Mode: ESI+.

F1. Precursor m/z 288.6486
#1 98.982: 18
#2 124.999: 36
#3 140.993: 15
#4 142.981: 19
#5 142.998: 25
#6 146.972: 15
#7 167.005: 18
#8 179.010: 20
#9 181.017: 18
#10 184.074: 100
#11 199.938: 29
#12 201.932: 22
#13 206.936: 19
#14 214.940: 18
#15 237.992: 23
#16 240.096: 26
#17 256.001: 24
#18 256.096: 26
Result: No annotation. Retention time: 8.6 min.

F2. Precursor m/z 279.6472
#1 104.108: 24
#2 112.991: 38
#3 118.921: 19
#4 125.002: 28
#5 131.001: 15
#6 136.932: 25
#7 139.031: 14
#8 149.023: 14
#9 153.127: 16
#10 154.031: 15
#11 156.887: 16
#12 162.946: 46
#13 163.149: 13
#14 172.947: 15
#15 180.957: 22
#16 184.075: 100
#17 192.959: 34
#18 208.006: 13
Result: No confident match or formula. Retention time: 8.6 min.

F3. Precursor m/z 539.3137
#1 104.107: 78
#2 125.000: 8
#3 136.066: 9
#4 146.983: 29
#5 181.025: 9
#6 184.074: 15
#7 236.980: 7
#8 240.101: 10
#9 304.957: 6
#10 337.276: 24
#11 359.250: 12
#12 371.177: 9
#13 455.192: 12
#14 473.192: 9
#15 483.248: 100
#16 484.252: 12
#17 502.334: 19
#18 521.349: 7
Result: Mass differences fit C4H8 to 483.248, C6H12O6 to 359.250. Small ions: 104.107 C5H14NO+. Commonly read as 104.107 (choline), though other structures fit. Retention time: 8.6 min.

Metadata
Species: Homo sapiens
MS platform: maXis
Material: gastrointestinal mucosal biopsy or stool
Method: aqueous extract, maXis
Study: Human dataset
Keywords: Human, Gastrointestinal tract
